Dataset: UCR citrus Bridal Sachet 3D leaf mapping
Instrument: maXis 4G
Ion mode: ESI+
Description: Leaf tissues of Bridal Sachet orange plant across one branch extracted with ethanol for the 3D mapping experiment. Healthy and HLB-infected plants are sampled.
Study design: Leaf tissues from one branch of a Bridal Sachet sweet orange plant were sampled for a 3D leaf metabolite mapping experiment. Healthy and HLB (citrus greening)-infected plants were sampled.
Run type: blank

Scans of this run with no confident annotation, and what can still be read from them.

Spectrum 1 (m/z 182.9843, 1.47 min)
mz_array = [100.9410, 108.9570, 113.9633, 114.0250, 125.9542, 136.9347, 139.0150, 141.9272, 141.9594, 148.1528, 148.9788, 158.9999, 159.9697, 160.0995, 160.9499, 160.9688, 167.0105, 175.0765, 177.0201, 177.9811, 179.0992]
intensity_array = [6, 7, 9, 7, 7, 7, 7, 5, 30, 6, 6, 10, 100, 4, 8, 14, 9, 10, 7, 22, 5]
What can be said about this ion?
Likely inorganic or metal-containing ion. This scan alone may not settle the call.

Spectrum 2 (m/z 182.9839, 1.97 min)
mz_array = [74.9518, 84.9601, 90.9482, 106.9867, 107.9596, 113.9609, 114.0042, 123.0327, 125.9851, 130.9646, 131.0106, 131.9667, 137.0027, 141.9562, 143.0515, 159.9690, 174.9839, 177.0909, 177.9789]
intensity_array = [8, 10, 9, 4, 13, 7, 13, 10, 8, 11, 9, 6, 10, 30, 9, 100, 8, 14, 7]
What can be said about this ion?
Likely inorganic or metal-containing ion. This scan alone may not settle the call.

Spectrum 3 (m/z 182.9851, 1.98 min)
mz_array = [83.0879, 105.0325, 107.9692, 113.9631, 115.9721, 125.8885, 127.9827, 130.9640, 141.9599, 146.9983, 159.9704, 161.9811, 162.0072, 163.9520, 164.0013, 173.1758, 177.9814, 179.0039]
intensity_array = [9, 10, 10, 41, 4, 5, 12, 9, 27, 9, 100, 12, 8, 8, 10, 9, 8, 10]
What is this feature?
Likely inorganic or metal-containing ion. This scan alone may not settle the call.

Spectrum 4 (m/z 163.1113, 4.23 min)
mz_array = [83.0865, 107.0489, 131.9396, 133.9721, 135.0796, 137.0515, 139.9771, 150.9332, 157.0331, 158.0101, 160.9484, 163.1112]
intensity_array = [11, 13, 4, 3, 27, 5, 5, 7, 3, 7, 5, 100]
assignment = ["C6H11+", "C7H7O+", "", "", "C9H11O+", "", "", "", "", "", "", "C11H15O+ (precursor)"]
What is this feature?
Likely formula C11H14O ([M+H]+, ion C11H15O+).
Ranked candidates for C11H14O [M+H]+: 1-cyclopropyl-3-ethoxybenzene, CCOc1cccc(C2CC2)c1 9%; 1-ethoxy-2-prop-2-enylbenzene, C=CCc1ccccc1OCC 5%; 7,8-dimethyl-3,4-dihydro-2H-chromene, Cc1ccc2c(c1C)OCCC2 4%; 1-ethoxy-4-prop-2-enylbenzene, C=CCc1ccc(OCC)cc1 4%; not listed 78%

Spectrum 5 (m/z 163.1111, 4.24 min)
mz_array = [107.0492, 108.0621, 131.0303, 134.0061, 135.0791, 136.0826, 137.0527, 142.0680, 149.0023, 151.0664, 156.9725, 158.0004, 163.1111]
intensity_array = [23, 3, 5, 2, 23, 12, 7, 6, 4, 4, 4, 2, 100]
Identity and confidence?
Likely formula C11H14O ([M+H]+, ion C11H15O+).

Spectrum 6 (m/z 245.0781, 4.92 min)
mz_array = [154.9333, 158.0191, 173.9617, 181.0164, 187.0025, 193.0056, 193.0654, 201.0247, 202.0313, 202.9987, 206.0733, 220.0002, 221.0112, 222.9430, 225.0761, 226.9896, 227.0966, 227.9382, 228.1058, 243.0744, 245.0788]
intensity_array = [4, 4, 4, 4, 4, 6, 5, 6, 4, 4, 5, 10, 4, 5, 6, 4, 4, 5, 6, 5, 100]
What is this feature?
Best ion formula, uncertain: C12H14NaO4+. This ion alone may not settle the call.

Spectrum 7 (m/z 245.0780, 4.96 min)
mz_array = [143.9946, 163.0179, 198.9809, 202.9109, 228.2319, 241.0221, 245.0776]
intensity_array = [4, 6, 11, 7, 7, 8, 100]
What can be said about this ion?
Ion formula C12H14NaO4+; adduct and structure open. This ion alone may not settle the call.

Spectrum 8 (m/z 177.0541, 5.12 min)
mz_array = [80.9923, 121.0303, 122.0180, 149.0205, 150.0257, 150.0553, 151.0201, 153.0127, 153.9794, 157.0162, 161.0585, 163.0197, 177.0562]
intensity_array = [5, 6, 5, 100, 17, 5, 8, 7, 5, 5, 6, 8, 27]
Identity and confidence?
Ion formula C10H9O3+; adduct and structure open. This scan alone may not settle the call. Some main peaks are unassigned, so the spectrum may be mixed.
